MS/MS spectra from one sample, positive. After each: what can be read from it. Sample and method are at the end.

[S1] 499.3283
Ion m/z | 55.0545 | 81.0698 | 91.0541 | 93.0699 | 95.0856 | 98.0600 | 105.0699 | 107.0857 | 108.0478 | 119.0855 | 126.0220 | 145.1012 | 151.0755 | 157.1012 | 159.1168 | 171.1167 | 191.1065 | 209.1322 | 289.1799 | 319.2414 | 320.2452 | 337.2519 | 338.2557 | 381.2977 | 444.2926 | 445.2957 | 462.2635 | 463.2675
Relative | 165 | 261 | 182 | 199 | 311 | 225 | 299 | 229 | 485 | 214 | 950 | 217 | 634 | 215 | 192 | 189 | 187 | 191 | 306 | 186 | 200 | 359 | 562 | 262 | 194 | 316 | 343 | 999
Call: Tentative composition C27H48NO5S+. What was isolated is the M+1 isotope of that ion. RT = 330 s

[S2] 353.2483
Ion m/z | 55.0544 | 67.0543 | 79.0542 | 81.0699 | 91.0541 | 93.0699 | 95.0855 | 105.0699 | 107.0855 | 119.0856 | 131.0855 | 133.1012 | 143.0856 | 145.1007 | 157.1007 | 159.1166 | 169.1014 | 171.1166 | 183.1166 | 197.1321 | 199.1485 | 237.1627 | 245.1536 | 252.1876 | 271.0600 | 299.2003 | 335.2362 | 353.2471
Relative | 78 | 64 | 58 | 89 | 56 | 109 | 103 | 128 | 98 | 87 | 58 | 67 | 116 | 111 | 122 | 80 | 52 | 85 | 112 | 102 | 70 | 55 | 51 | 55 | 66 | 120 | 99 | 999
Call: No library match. No confident formula. Neutral losses: H2O to 335.2362. Fragments with one fitting formula: 171.1166 C13H15+, 169.1014 C13H13+, 159.1166 C12H15+, 157.1007 C12H13+, 145.1007 C11H13+, 143.0856 C11H11+, 133.1012 C10H13+, 131.0855 C10H11+, 119.0856 C9H11+, 107.0855 C8H11+, 105.0699 C8H9+, 95.0855 C7H11+, 93.0699 C7H9+, 91.0541 C7H7+, 81.0699 C6H9+, 79.0542 C6H7+, 67.0543 C5H7+, 55.0544 C4H7+. Commonly read as 91.0541 (benzyl or tropylium), though other structures fit. RT = 331 s

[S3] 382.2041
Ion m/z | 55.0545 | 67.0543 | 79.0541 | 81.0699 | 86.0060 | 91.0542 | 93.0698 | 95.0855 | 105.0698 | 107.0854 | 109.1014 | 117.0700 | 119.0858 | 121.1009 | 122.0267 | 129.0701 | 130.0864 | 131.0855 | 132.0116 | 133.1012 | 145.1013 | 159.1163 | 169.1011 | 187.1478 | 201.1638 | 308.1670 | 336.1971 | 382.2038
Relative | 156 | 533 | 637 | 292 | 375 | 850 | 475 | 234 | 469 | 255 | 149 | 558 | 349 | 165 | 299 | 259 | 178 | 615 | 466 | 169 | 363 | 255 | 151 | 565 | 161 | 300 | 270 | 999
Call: Ion C20H32NO4S+, likely [M+H]+ of C20H31NO4S; structure open. RT = 357 s.
Peaks:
- 55.0545 C4H7+
- 67.0543 C5H7+
- 79.0541 C6H7+
- 81.0699 C6H9+
- 86.0060 C3H4NS+
- 91.0542 C7H7+
- 93.0698 C7H9+
- 95.0855 C7H11+
- 105.0698 C8H9+
- 107.0854 C8H11+
- 109.1014 C8H13+
- 117.0700 C9H9+
- 119.0858 C9H11+
- 121.1009 C9H13+
- 122.0267 C3H8NO2S+
- 129.0701 C10H9+
- 130.0864 C6H12NO2+
- 131.0855 C10H11+
- 132.0116 C4H6NO2S+
- 133.1012 C10H13+
- 145.1013 C11H13+
- 159.1163 C12H15+
- 169.1011 C13H13+
- 187.1478 C14H19+
- 201.1638 C15H21+
- 308.1670 C17H26NO2S+
- 382.2038 C20H32NO4S+ precursor

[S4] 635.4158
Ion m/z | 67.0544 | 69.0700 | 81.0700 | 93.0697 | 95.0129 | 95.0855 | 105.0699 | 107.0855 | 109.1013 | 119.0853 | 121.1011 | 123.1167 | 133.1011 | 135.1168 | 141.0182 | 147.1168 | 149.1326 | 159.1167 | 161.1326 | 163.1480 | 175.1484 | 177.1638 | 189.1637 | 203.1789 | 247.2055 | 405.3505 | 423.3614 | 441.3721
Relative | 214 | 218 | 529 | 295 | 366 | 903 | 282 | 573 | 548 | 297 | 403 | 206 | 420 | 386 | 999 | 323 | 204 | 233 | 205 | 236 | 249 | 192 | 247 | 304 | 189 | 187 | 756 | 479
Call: Ion C36H59O9+, likely [M+H]+ of C36H58O9; structure open. RT = 366 s.
Peaks:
- 67.0544 C5H7+
- 69.0700 C5H9+
- 81.0700 C6H9+
- 93.0697 C7H9+
- 95.0129 C5H3O2+
- 95.0855 C7H11+
- 105.0699 C8H9+
- 107.0855 C8H11+
- 109.1013 C8H13+
- 119.0853 C9H11+
- 121.1011 C9H13+
- 123.1167 C9H15+
- 133.1011 C10H13+
- 135.1168 C10H15+
- 141.0182 C6H5O4+
- 147.1168 C11H15+
- 149.1326 C11H17+
- 159.1167 C12H15+
- 161.1326 C12H17+
- 163.1480 C12H19+
- 175.1484 C13H19+
- 177.1638 C13H21+
- 189.1637 C14H21+
- 203.1789 C15H23+
- 247.2055 C17H27O+
- 405.3505 C30H45+
- 423.3614 C30H47O+
- 441.3721 C30H49O2+
Chance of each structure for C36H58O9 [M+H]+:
- 0.17 soyasapogenol B 3-O-beta-glucuronide, CC1(C)CC(O)C2(C)CCC3(C)C(=CCC4C5(C)CCC(OC6OC(C(=O)O)C(O)C(O)C6O)C(C)(CO)C5CCC43C)C2C1
- 0.83 other

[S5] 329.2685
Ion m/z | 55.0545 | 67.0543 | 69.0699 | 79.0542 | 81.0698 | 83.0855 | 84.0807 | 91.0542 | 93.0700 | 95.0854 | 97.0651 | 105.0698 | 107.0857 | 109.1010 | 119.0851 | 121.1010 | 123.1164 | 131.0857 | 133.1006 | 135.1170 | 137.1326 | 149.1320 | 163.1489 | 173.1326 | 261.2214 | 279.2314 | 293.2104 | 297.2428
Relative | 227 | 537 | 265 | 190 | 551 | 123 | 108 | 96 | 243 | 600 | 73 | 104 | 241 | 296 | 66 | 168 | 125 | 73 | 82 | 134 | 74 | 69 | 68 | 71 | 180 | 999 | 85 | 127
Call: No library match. No confident formula. Neutral losses: CH4O to 297.2428. Fragments with one fitting formula: 137.1326 C10H17+, 123.1164 C9H15+, 121.1010 C9H13+, 119.0851 C9H11+, 109.1010 C8H13+, 107.0857 C8H11+, 105.0698 C8H9+, 97.0651 C6H9O+, 95.0854 C7H11+, 93.0700 C7H9+, 91.0542 C7H7+, 84.0807 C5H10N+, 83.0855 C6H11+, 81.0698 C6H9+, 79.0542 C6H7+, 69.0699 C5H9+, 67.0543 C5H7+, 55.0545 C4H7+. RT = 366 s

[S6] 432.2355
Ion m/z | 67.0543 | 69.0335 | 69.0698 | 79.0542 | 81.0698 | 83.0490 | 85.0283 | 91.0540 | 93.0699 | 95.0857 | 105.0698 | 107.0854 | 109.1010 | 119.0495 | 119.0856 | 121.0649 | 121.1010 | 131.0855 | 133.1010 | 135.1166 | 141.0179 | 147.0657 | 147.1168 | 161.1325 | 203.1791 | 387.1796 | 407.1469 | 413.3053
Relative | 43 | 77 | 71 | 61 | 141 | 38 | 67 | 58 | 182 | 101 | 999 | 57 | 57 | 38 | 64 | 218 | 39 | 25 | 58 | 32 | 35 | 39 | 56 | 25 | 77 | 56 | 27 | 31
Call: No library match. Formula candidates: C19H34N3O8+ (score 0.11, explains 96%). Fragments with one fitting formula: 147.1168 C11H15+, 133.1010 C10H13+, 121.0649 C8H9O+, 119.0856 C9H11+, 109.1010 C8H13+, 107.0854 C8H11+, 105.0698 C8H9+, 95.0857 C7H11+, 93.0699 C7H9+, 91.0540 C7H7+, 85.0283 C4H5O2+, 81.0698 C6H9+, 79.0542 C6H7+, 69.0698 C5H9+, 69.0335 C4H5O+. RT = 368 s

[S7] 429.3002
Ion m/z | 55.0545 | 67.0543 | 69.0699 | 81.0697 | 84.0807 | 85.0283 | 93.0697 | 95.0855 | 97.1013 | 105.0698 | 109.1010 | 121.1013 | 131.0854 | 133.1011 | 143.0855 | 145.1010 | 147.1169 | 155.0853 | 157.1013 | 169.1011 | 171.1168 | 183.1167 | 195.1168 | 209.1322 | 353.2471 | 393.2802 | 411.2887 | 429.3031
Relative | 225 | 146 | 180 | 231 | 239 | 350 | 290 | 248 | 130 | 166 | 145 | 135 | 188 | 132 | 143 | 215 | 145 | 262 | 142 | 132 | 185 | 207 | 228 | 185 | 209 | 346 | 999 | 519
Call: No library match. No confident formula. Neutral losses: H2O to 411.2887. Fragments with one fitting formula: 171.1168 C13H15+, 169.1011 C13H13+, 157.1013 C12H13+, 155.0853 C12H11+, 147.1169 C11H15+, 145.1010 C11H13+, 143.0855 C11H11+, 133.1011 C10H13+, 131.0854 C10H11+, 121.1013 C9H13+, 109.1010 C8H13+, 105.0698 C8H9+, 97.1013 C7H13+, 95.0855 C7H11+, 93.0697 C7H9+, 85.0283 C4H5O2+, 84.0807 C5H10N+, 81.0697 C6H9+, 69.0699 C5H9+, 67.0543 C5H7+, 55.0545 C4H7+. Commonly read as 84.0807 (lysine or pipecolate immonium), though other structures fit. RT = 370 s

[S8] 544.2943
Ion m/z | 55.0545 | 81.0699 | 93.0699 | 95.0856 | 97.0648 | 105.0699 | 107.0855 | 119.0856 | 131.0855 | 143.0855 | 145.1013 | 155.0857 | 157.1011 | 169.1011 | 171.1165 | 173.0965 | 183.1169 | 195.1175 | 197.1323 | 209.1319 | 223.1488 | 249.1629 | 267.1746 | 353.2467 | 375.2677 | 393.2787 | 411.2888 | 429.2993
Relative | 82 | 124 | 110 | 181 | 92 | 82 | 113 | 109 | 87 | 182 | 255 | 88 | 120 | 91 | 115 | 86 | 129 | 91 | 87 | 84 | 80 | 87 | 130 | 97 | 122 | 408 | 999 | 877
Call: Ion C27H46NO8S+, likely [M+NH4]+ of C27H42O8S; structure open. RT = 373 s

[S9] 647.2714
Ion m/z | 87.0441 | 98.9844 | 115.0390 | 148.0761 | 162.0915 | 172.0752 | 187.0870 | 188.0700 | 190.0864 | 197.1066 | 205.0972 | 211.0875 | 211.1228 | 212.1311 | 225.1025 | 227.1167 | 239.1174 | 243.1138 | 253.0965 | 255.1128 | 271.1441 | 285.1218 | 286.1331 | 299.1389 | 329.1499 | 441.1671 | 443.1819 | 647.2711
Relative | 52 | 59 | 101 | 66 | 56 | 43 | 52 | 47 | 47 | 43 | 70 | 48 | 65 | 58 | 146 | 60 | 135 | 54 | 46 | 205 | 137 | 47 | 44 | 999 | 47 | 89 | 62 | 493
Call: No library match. No confident formula. Fragments with one fitting formula: 115.0390 C5H7O3+, 87.0441 C4H7O2+. RT = 378 s

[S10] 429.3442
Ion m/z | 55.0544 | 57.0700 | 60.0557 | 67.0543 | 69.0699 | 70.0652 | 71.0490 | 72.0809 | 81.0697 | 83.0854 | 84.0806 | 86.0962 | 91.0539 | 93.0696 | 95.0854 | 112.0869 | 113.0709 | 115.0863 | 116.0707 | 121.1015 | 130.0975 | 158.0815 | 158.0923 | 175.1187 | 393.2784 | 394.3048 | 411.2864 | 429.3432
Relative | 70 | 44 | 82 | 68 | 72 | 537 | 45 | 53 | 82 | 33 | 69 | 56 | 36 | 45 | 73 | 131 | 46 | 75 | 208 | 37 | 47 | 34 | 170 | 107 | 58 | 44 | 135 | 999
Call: Tentative composition C22H45N4O4+. RT = 378 s.
Peaks:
- 55.0544 C4H7+
- 57.0700 C4H9+
- 67.0543 C5H7+
- 69.0699 C5H9+
- 70.0652 C4H8N+
- 71.0490 C4H7O+
- 72.0809 C4H10N+
- 81.0697 C6H9+
- 83.0854 C6H11+
- 84.0806 C5H10N+
- 86.0962 C5H12N+
- 91.0539 C7H7+
- 93.0696 C7H9+
- 95.0854 C7H11+
- 112.0869 C5H10N3+
- 113.0709 C5H9N2O+
- 115.0863 C5H11N2O+
- 116.0707 C5H10NO2+
- 121.1015 C9H13+
- 130.0975 C5H12N3O+
- 158.0815 C7H12NO3+
- 158.0923 C6H12N3O2+
- 175.1187 C6H15N4O2+
- 429.3432 C22H45N4O4+ precursor

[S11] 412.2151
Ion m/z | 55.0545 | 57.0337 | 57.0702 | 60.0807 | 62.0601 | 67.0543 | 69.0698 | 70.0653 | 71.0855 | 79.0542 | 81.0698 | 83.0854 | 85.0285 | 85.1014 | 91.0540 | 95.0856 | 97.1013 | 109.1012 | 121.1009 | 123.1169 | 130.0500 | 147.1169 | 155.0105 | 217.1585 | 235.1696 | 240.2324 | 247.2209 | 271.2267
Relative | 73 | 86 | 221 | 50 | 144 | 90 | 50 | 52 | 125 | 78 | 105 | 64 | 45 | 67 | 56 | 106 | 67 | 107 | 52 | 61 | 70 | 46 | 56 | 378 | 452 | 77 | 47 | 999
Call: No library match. Formula candidates: C21H34NO5S+ (score 0.87, explains 100%). If right, neutral C21H33NO5S, [M+H]+. Under C21H34NO5S+: main product ions: 271.2267 C16H31O3+, 240.2324 C15H30NO+, 235.1696 C15H23O2+, 217.1585 C15H21O+, 147.1169 C11H15+, 130.0500 C5H8NO3+, 123.1169 C9H15+, 121.1009 C9H13+, 109.1012 C8H13+, 97.1013 C7H13+, 95.0856 C7H11+, 91.0540 C7H7+, 85.1014 C6H13+, 85.0285 C4H5O2+, 83.0854 C6H11+, 81.0698 C6H9+, 79.0542 C6H7+, 71.0855 C5H11+, 70.0653 C4H8N+, 69.0698 C5H9+, 67.0543 C5H7+, 62.0601 C2H8NO+, 60.0807 C3H10N+, 57.0702 C4H9+, 57.0337 C3H5O+, 55.0545 C4H7+. RT = 384 s

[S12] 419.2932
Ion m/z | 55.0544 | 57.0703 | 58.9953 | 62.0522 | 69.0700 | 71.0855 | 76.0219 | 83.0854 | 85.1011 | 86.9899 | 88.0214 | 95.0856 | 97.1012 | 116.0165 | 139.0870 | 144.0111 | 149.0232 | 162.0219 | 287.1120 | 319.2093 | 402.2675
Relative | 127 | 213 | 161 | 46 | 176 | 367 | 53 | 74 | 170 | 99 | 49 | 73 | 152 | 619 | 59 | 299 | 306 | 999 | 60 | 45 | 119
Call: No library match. Formula candidates: C21H43N2O4S+ (score 0.44, explains 94%). Neutral losses: NH3 to 402.2675. Fragments with one fitting formula: 139.0870 C7H11N2O+, 97.1012 C7H13+, 95.0856 C7H11+, 85.1011 C6H13+, 83.0854 C6H11+, 71.0855 C5H11+, 69.0700 C5H9+, 57.0703 C4H9+, 55.0544 C4H7+. RT = 385 s

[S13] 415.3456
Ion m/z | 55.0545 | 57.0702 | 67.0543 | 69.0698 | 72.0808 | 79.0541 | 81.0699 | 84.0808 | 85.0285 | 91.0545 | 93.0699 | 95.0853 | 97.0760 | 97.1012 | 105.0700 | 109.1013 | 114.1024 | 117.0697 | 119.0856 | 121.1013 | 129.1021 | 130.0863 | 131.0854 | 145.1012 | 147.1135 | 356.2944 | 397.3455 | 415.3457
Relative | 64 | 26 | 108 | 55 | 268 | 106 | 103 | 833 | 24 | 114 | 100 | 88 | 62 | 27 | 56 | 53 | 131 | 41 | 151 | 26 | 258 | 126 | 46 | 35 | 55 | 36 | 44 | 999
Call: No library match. No confident formula. Fragments with one fitting formula: 131.0854 C10H11+, 130.0863 C6H12NO2+, 129.1021 C6H13N2O+, 119.0856 C9H11+, 114.1024 C5H12N3+, 109.1013 C8H13+, 105.0700 C8H9+, 97.0760 C5H9N2+, 95.0853 C7H11+, 93.0699 C7H9+, 91.0545 C7H7+, 84.0808 C5H10N+, 81.0699 C6H9+, 79.0541 C6H7+, 72.0808 C4H10N+, 69.0698 C5H9+, 67.0543 C5H7+, 55.0545 C4H7+. Commonly read as 84.0808 (lysine or pipecolate immonium), though other structures fit. RT = 388 s

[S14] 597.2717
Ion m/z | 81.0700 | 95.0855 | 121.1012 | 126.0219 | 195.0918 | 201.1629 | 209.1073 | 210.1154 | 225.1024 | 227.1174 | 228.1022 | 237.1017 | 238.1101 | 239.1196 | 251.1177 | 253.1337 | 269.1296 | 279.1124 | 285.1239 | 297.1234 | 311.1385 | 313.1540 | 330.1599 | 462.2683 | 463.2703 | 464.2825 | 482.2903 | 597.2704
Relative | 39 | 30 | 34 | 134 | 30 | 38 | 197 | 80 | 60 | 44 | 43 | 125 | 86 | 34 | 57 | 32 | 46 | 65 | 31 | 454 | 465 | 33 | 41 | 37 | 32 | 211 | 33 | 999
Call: Ion C34H37N4O6+, likely [M+H]+ of C34H36N4O6; structure open. RT = 391 s.
Peaks:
- 81.0700 C6H9+
- 95.0855 C7H11+
- 121.1012 C9H13+
- 195.0918 C13H11N2+
- 201.1629 C15H21+
- 209.1073 C14H13N2+
- 210.1154 C14H14N2+•
- 225.1024 C14H13N2O+
- 227.1174 C14H15N2O+
- 228.1022 C14H14NO2+
- 237.1017 C15H13N2O+
- 238.1101 C15H14N2O+•
- 251.1177 C16H15N2O+
- 253.1337 C16H17N2O+
- 279.1124 C17H15N2O2+
- 285.1239 C16H17N2O3+
- 297.1234 C17H17N2O3+
- 311.1385 C18H19N2O3+
- 313.1540 C18H21N2O3+
- 330.1599 C21H20N3O+
- 464.2825 C32H36N2O+•
- 597.2704 C34H37N4O6+ precursor

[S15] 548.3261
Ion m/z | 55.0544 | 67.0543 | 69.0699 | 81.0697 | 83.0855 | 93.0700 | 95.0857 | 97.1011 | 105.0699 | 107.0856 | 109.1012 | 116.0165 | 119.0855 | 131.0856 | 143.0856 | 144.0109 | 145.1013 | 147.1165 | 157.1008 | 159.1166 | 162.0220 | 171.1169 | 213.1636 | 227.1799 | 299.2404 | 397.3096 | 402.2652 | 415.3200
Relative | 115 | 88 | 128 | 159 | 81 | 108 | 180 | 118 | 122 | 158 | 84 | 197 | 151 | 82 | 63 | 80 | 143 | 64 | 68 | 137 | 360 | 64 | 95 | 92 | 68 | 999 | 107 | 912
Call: Tentative composition C27H50NO8S+. A better scan would help confirm this. RT = 399 s.
Peaks:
- 55.0544 C4H7+
- 67.0543 C5H7+
- 69.0699 C5H9+
- 81.0697 C6H9+
- 83.0855 C6H11+
- 93.0700 C7H9+
- 95.0857 C7H11+
- 97.1011 C7H13+
- 105.0699 C8H9+
- 107.0856 C8H11+
- 109.1012 C8H13+
- 119.0855 C9H11+
- 131.0856 C10H11+
- 143.0856 C11H11+
- 145.1013 C11H13+
- 147.1165 C11H15+
- 157.1008 C12H13+
- 159.1166 C12H15+
- 162.0220 C5H8NO3S+
- 171.1169 C13H15+
- 213.1636 C16H21+
- 227.1799 C17H23+
- 299.2404 C18H35OS+
- 402.2652 C24H36NO4+

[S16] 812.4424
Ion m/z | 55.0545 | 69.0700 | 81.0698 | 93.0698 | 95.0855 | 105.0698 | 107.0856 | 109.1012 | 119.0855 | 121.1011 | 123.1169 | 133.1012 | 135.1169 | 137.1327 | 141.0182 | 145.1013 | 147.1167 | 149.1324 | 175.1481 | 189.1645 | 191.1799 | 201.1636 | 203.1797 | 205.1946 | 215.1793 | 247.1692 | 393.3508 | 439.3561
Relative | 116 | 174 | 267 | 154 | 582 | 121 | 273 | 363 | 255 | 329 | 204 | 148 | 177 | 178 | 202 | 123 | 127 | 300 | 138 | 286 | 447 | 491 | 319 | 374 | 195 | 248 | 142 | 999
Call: Tentatively Betavulgaroside IV, CC1(C)CCC2(C(=O)O)CCC3(C)C(=CCC4C5(C)CCC(OC6OC(C(=O)O)C(O)C(OC(OCC(=O)O)C(O)C(=O)O)C6O)C(C)(C)C5CCC43C)C2C1 or a related isomer (C41H62O15, [M+NH4]+). Class: Prenol lipids. RT = 401 s.
Peaks:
- 55.0545 C4H7+
- 69.0700 C5H9+
- 81.0698 C6H9+
- 93.0698 C7H9+
- 95.0855 C7H11+
- 105.0698 C8H9+
- 107.0856 C8H11+
- 109.1012 C8H13+
- 119.0855 C9H11+
- 121.1011 C9H13+
- 123.1169 C9H15+
- 133.1012 C10H13+
- 135.1169 C10H15+
- 137.1327 C10H17+
- 141.0182 C6H5O4+
- 145.1013 C11H13+
- 147.1167 C11H15+
- 149.1324 C11H17+
- 175.1481 C13H19+
- 189.1645 C14H21+
- 191.1799 C14H23+
- 201.1636 C15H21+
- 203.1797 C15H23+
- 205.1946 C15H25+
- 215.1793 C16H23+
- 247.1692 C16H23O2+
- 393.3508 C29H45+
- 439.3561 C30H47O2+
Chance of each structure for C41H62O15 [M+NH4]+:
- 0.43 Betavulgaroside IV, CC1(C)CCC2(C(=O)O)CCC3(C)C(=CCC4C5(C)CCC(OC6OC(C(=O)O)C(O)C(OC(OCC(=O)O)C(O)C(=O)O)C6O)C(C)(C)C5CCC43C)C2C1
- 0.07 CC1C(OC2OC(C(=O)O)C(O)C(O)C2OC2OC(C(=O)O)C(O)C(O)C2O)CCC2(C)C1CCC1(C)C2CC=C2C3CC(C)(C(=O)O)CCC3(C)CCC21C
- 0.50 other

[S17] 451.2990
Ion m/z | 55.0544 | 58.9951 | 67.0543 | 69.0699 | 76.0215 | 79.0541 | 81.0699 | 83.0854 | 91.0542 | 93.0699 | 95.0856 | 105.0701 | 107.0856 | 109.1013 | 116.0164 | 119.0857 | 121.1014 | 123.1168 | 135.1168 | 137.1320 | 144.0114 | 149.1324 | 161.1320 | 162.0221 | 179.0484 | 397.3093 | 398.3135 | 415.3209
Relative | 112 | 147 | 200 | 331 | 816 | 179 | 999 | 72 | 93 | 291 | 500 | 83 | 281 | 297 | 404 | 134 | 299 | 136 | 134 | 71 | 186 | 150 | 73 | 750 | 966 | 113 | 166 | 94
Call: Ion C25H43N2O3S+, likely [M+H]+ of C25H42N2O3S; structure open. RT = 406 s.
Peaks:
- 55.0544 C4H7+
- 58.9951 C2H3S+
- 67.0543 C5H7+
- 69.0699 C5H9+
- 76.0215 C2H6NS+
- 79.0541 C6H7+
- 81.0699 C6H9+
- 83.0854 C6H11+
- 91.0542 C7H7+
- 93.0699 C7H9+
- 95.0856 C7H11+
- 105.0701 C8H9+
- 107.0856 C8H11+
- 109.1013 C8H13+
- 116.0164 C4H6NOS+
- 119.0857 C9H11+
- 121.1014 C9H13+
- 123.1168 C9H15+
- 135.1168 C10H15+
- 137.1320 C10H17+
- 144.0114 C5H6NO2S+
- 149.1324 C11H17+
- 161.1320 C12H17+
- 162.0221 C5H8NO3S+
Chance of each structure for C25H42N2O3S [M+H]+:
- 0.47 S-[(2E,6E,10E)-geranylgeranyl]-cysteinylglycine, CC(C)=CCCC(C)=CCCC(C)=CCCC(C)=CCSCC(N)C(=O)NCC(=O)O
- 0.53 other

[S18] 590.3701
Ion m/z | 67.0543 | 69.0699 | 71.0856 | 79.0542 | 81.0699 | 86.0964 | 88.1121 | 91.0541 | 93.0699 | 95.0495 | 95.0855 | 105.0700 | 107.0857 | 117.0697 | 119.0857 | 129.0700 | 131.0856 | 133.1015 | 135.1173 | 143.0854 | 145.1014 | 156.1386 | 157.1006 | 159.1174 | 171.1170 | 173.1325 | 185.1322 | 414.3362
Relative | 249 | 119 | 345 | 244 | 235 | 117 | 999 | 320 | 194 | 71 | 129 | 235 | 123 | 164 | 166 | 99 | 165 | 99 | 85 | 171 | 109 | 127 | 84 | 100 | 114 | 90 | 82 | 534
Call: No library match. Formula candidates: C33H52NO8+ (score 0.77, explains 100%). Under C33H52NO8+: assigned ions: 414.3362 C27H44NO2+, 185.1322 C14H17+, 173.1325 C13H17+, 171.1170 C13H15+, 159.1174 C12H15+, 157.1006 C12H13+, 156.1386 C9H18NO+, 145.1014 C11H13+, 143.0854 C11H11+, 135.1173 C10H15+, 133.1015 C10H13+, 131.0856 C10H11+, 129.0700 C10H9+, 119.0857 C9H11+, 117.0697 C9H9+, 107.0857 C8H11+, 105.0700 C8H9+, 95.0855 C7H11+, 95.0495 C6H7O+, 93.0699 C7H9+, 91.0541 C7H7+, 81.0699 C6H9+, 79.0542 C6H7+, 71.0856 C5H11+, 69.0699 C5H9+, 67.0543 C5H7+. Neutral losses: C6H8O6 to 414.3362. RT = 414 s

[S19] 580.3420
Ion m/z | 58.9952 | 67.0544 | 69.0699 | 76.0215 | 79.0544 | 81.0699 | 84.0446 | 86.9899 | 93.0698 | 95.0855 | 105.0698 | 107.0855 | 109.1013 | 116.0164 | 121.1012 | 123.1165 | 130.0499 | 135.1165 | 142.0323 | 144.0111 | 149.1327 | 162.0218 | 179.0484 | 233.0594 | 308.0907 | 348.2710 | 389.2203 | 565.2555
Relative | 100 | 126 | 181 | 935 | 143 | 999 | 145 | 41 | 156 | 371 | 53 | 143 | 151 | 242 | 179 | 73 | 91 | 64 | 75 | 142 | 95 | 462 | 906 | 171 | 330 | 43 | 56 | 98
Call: Ion C30H50N3O6S+, likely [M+H]+ of C30H49N3O6S; structure open. RT = 425 s.
Peaks:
- 58.9952 C2H3S+
- 67.0544 C5H7+
- 69.0699 C5H9+
- 76.0215 C2H6NS+
- 79.0544 C6H7+
- 81.0699 C6H9+
- 84.0446 C4H6NO+
- 86.9899 C3H3OS+
- 93.0698 C7H9+
- 95.0855 C7H11+
- 105.0698 C8H9+
- 107.0855 C8H11+
- 109.1013 C8H13+
- 116.0164 C4H6NOS+
- 121.1012 C9H13+
- 123.1165 C9H15+
- 130.0499 C5H8NO3+
- 135.1165 C10H15+
- 142.0323 C6H8NOS+
- 144.0111 C5H6NO2S+
- 149.1327 C11H17+
- 162.0218 C5H8NO3S+
- 348.2710 C22H38NS+
Chance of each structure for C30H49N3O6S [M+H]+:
- 0.47 CC(C)=CCCC(C)=CCCC(C)=CCCC(C)=CCSCC(NC(=O)CCC(N)C(=O)O)C(=O)NCC(=O)O
- 0.14 CC(C)=CCCC(C)=CCCC(C)=CCCC(C)=CCNC(CCC(=O)NC(CS)C(=O)NCC(=O)O)C(=O)O
- 0.39 other

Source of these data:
Source: Mus musculus
Mass spectrometer: Q Exactive
Method: Q Exactive
Material: feces
Strain: C57BL/6J
Title: Hyperglycemic Gut Antibiotic Resilience
